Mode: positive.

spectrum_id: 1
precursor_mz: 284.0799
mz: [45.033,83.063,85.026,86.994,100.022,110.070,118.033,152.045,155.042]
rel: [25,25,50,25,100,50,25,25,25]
label: ["C2H5O+",null,null,null,"C4H6NS+",null,"C4H8NOS+",null,null]
-> [M+H]+ of C9H17NO7S; best candidate, uncertain: O=C(O)C1CSC(C(O)C(O)C(O)C(O)CO)N1. (p = 0.60). Retention 7.3 min.
Ranked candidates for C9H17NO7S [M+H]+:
- O=C(O)C1CSC(C(O)C(O)C(O)C(O)CO)N1: 60%
- something else: 40%

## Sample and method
Organism or sample type: Homo sapiens
Mass spectrometer: ABI Sciex 6600 TripleTOF
Sample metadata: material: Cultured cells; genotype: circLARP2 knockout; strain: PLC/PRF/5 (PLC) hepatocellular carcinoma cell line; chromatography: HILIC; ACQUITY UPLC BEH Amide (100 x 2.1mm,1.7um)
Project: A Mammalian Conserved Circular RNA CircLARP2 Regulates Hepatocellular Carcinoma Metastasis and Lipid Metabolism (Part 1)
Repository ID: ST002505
